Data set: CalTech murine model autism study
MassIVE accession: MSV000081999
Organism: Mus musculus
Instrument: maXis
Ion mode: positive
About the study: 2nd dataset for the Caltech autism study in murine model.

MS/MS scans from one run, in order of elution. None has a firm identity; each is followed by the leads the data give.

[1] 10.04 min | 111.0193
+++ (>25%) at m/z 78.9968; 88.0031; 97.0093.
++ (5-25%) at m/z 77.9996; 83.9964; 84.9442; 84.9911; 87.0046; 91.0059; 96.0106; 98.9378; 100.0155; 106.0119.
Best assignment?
Tentative composition C2H8O3P+. This scan alone may not settle the call. Much of the strong signal is not assigned to this ion.

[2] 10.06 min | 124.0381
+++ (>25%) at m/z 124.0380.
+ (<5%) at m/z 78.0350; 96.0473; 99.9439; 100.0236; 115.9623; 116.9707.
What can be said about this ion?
Tentative composition C6H6NO2+. This scan alone may not settle the call.

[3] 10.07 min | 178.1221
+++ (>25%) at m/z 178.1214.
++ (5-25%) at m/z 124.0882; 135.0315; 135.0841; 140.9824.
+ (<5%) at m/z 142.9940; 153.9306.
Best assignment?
Tentative composition C11H16NO+.

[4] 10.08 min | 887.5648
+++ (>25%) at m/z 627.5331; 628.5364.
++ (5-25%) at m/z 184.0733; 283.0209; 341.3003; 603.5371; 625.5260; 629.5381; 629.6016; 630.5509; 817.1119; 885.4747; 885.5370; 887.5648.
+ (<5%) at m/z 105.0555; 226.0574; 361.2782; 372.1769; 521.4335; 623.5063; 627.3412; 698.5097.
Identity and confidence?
Likely the lipid PI 38:4 (C47H83O13P, [M+H]+).
Annotated peaks: 341.3003: C21H41O3+ | 623.5063: C34H71O9+ | 627.3412: C29H56O12P+ | 627.5331: C41H71O4+ | 887.5648: C47H84O13P+ (precursor)

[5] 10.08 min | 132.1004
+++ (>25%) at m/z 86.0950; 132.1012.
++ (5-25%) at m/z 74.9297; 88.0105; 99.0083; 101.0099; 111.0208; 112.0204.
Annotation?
C6H14NO2+; most likely C6H13NO2 as [M+H]+. No structure assigned. This scan alone may not settle the call.
Possible structures for C6H13NO2 [M+H]+ (probability): 45% Leucine, CC(C)CC(N)C(=O)O | 6% Isoleucine, CCC(C)C(N)C(=O)O | 49% none of these
Annotated peaks: 86.0950: C5H12N+ (loss of CH2O2) | 132.1012: C6H14NO2+ (precursor)

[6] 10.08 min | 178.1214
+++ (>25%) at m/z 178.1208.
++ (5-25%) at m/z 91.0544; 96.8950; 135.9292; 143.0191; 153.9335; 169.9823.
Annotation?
Ion formula C11H16NO+; adduct and structure open. This scan alone may not settle the call.

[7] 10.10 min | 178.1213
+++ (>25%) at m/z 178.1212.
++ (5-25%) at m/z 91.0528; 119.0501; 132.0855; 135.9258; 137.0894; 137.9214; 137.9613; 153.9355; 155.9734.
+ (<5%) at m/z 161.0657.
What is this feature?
Tentative composition C11H16NO+. This scan alone may not settle the call.

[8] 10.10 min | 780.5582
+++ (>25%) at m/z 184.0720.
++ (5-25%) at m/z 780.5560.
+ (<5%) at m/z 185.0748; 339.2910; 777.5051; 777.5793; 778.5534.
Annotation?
C44H79NO8P+; most likely C44H78NO8P as [M+H]+. No structure assigned. Likely class: Glycerophospholipids. This scan alone may not settle the call.
Annotated peaks: 184.0720: C5H15NO4P+

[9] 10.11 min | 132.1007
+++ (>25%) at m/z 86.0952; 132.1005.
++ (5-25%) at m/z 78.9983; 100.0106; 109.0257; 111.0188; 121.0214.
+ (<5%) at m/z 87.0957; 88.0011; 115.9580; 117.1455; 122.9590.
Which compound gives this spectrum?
C6H14NO2+; most likely C6H13NO2 as [M+H]+. No structure assigned. This scan alone may not settle the call.
Possible structures for C6H13NO2 [M+H]+ (probability): 45% Leucine, CC(C)CC(N)C(=O)O | 6% Isoleucine, CCC(C)C(N)C(=O)O | 49% none of these
Annotated peaks: 86.0952: C5H12N+ (loss of CH2O2) | 132.1005: C6H14NO2+ (precursor)

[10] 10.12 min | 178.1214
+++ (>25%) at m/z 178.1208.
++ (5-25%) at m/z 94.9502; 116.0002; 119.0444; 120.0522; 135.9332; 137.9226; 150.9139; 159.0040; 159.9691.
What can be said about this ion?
Tentative composition C11H16NO+. This scan alone may not settle the call.

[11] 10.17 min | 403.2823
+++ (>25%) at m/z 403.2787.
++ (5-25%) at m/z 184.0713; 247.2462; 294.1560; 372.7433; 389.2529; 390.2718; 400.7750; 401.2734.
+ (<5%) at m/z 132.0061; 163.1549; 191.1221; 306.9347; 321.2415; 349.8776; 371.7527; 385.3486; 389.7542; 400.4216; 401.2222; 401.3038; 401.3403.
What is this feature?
Fragments with one fitting formula: 163.1549 C6H19N4O+.

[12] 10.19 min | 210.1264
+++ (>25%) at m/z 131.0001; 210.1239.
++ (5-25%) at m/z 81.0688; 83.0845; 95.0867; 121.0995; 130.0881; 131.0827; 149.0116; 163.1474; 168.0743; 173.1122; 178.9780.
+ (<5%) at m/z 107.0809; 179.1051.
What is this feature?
Not annotated.

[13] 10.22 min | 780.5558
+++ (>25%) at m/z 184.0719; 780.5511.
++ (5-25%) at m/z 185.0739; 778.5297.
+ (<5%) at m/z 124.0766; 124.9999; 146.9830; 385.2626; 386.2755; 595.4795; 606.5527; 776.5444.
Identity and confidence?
C44H79NO8P+; most likely C44H78NO8P as [M+H]+. No structure assigned.
Annotated peaks: 124.9999: C2H6O4P+ | 184.0719: C5H15NO4P+ | 780.5511: C44H79NO8P+ (precursor)

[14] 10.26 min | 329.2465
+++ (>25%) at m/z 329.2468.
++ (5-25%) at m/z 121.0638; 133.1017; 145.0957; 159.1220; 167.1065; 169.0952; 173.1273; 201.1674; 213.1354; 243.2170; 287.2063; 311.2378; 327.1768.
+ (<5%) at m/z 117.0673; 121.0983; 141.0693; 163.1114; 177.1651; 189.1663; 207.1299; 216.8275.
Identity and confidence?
Ion formula C22H33O2+; adduct and structure open.

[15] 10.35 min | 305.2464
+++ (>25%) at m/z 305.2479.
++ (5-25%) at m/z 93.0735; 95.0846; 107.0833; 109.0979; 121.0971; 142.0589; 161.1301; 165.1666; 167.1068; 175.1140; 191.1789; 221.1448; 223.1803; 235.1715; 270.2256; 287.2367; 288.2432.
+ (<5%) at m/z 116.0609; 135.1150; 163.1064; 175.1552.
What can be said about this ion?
Ion formula C20H33O2+; adduct and structure open.

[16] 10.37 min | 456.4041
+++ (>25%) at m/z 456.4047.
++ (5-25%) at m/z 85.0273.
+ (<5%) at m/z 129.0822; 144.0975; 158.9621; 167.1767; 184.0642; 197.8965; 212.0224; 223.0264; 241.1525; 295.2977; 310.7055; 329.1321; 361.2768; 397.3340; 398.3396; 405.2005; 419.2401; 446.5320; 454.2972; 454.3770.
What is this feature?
Ion formula C27H54NO4+; adduct and structure open.

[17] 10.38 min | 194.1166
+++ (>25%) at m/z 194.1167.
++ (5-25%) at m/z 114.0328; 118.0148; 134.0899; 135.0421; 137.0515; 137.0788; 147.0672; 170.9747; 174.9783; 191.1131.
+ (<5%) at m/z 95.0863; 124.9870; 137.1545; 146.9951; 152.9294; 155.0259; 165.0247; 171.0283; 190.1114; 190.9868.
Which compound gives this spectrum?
C11H16NO2+; most likely C11H15NO2 as [M+H]+. No structure assigned.

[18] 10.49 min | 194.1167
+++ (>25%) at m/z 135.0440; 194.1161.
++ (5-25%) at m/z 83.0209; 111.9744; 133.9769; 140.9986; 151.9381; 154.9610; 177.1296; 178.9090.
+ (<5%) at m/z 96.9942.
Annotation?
Tentative composition C11H16NO2+.

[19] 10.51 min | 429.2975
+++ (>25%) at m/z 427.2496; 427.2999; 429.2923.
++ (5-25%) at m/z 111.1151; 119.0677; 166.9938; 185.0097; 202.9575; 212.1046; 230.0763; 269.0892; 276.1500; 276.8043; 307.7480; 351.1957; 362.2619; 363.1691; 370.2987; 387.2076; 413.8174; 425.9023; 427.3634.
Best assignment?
Fragments with one fitting formula: 111.1151 C8H15+.

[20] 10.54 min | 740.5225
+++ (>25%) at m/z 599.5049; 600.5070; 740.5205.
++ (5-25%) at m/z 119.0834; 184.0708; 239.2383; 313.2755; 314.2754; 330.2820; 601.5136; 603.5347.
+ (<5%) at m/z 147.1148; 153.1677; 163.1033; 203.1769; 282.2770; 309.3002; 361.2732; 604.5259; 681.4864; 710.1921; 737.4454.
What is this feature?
Ion formula C41H75NO8P+; adduct and structure open.

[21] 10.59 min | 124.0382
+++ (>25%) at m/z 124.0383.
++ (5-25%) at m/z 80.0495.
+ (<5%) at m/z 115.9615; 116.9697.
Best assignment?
Tentative composition C6H6NO2+.
Possible structures for C6H5NO2 [M+H]+ (probability): 44% nicotinic acid, O=C(O)c1cccnc1 | 56% none of these
Annotated peaks: 80.0495: C5H6N+ (loss of CO2) | 124.0383: C6H6NO2+ (precursor)

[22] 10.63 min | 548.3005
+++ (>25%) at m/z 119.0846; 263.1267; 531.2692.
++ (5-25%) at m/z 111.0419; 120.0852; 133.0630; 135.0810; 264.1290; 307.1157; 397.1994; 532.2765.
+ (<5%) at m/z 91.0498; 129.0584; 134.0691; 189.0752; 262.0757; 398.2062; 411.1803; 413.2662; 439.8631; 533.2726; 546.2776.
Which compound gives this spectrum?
C33H42NO6+; most likely C33H38O6 as [M+NH4]+. No structure assigned.
Annotated peaks: 119.0846: C9H11+ | 133.0630: C9H9O+ | 263.1267: C15H19O4+ | 307.1157: C16H19O6+ | 397.1994: C24H29O5+ (loss of C9H13NO) | 531.2692: C33H39O6+ (loss of NH3)
